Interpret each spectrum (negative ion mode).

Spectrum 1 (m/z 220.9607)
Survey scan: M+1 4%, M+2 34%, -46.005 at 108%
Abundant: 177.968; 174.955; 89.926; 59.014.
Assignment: Likely inorganic or metal-containing ion. Eluted at 2.9 min. CE 40.

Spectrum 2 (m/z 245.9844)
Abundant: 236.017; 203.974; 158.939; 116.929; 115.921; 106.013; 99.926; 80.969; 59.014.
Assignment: Likely inorganic or metal-containing ion. Eluted at 3.0 min. CE 40.

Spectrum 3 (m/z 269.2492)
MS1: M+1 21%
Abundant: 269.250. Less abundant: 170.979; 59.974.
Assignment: Ion formula probably C17H33O2-. This scan alone may not settle the call. Eluted at 2.8 min. CE 40.

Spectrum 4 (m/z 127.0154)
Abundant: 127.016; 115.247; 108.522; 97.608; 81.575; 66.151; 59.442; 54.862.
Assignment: Ion formula probably C4H3N2O3-. This scan alone may not settle the call. Much of the strong signal is not assigned to this ion. The spectrum may be mixed. Eluted at 2.9 min. CE 40.

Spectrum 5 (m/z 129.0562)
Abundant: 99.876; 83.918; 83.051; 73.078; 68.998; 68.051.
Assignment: Ion formula C6H9O3-; adduct and structure open. Eluted at 2.7 min. CE 40.

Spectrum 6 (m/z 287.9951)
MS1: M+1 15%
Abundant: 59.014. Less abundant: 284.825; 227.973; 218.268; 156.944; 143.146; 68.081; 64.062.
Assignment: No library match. No confident formula. Mass differences fit C2H4O2 to 227.973. Eluted at 2.9 min. CE 40.

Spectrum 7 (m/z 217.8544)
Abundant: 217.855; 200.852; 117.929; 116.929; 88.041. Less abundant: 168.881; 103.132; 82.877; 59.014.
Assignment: Likely inorganic or metal-containing ion. This scan alone may not settle the call. Eluted at 2.8 min. CE 40.

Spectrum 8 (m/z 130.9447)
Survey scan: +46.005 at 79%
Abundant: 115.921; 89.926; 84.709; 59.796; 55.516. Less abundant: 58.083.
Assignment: Likely inorganic or metal-containing ion. This scan alone may not settle the call. Eluted at 2.7 min. CE 40.

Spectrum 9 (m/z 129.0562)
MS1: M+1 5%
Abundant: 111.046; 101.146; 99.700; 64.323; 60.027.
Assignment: Ion formula probably C6H9O3-. This scan alone may not settle the call. Much of the strong signal is not assigned to this ion. Eluted at 2.9 min. CE 40.

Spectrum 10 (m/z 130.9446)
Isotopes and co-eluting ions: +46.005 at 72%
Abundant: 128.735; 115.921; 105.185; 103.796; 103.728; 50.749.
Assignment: Likely inorganic or metal-containing ion. This scan alone may not settle the call. Eluted at 2.9 min. CE 40.

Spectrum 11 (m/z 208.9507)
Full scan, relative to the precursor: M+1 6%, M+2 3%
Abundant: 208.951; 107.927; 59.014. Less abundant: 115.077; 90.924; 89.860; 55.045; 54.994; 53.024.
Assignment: Likely inorganic or metal-containing ion. This scan alone may not settle the call. Eluted at 2.9 min. CE 40.

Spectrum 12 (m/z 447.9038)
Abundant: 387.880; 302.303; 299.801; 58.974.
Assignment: Likely inorganic or metal-containing ion. Eluted at 2.8 min. CE 40.

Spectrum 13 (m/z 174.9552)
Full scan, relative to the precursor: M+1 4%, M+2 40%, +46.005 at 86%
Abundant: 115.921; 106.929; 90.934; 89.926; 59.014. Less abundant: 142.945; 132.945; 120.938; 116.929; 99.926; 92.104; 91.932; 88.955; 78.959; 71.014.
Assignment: Likely inorganic or metal-containing ion. Eluted at 2.8 min. CE 40.

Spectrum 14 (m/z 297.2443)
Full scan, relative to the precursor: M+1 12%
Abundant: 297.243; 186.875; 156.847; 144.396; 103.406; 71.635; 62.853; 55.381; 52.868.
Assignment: Ion formula probably C18H33O3-. This scan alone may not settle the call. Much of the strong signal is not assigned to this ion. Eluted at 2.9 min. CE 40.

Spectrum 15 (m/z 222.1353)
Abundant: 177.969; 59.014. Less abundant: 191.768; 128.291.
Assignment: C9H20NO5-; most likely C9H21NO5 as [M-H]-. No structure assigned. The spectrum may be mixed. Eluted at 2.8 min. CE 40.
Peak assignments: 59.014 C2H3O2-

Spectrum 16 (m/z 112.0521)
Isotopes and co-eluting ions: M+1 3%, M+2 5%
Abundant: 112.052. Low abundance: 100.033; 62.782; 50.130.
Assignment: Ion formula probably C4H6N3O-. This scan alone may not settle the call. Eluted at 2.9 min. CE 40.

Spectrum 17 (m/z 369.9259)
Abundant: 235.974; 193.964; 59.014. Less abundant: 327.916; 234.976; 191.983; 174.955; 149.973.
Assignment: Likely inorganic or metal-containing ion. Eluted at 2.8 min. CE 40.

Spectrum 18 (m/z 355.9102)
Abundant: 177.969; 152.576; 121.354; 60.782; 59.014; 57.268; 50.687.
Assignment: Likely inorganic or metal-containing ion. This scan alone may not settle the call. Eluted at 2.7 min. CE 40.

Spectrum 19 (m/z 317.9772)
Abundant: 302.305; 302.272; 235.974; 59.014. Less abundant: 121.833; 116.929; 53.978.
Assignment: Likely salt cluster ion: C6H11NO8PNaK-. Eluted at 2.9 min. CE 40.

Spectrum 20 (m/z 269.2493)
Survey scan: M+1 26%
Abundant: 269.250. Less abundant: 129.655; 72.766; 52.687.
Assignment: Ion formula probably C17H33O2-. This scan alone may not settle the call. Eluted at 2.7 min. CE 40.

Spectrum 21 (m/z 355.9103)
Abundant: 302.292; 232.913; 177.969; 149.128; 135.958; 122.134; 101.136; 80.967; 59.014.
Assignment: Likely inorganic or metal-containing ion. This scan alone may not settle the call. Eluted at 2.9 min. CE 40.

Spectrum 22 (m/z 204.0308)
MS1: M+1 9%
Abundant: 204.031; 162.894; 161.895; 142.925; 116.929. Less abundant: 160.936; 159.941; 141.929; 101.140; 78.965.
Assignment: Likely inorganic or metal-containing ion. Eluted at 2.8 min. CE 40.

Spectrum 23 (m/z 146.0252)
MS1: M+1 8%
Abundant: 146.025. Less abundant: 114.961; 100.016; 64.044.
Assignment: Ion formula C8H4NO2-; adduct and structure open. Eluted at 2.9 min. CE 40.

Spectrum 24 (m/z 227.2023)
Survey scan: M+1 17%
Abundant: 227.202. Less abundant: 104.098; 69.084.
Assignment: Ion formula probably C14H27O2-. This scan alone may not settle the call. Eluted at 2.7 min. CE 40.

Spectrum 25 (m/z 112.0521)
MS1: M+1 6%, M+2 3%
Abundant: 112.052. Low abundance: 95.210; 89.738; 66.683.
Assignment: Ion formula probably C4H6N3O-. This scan alone may not settle the call. Eluted at 2.7 min. CE 40.

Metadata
Sample origin: Mus musculus
Instrument: Thermo Q Exactive HF hybrid Orbitrap
Genotype: Shank3b knockout
Material: anterior cingulate cortex
Sample: treatment: KO; sample source: Anterior Cingulate Cortex; chromatography: Reversed phase; Thermo Hypersil GOLD aQ (100 x 2.1mm,1.9um)
Data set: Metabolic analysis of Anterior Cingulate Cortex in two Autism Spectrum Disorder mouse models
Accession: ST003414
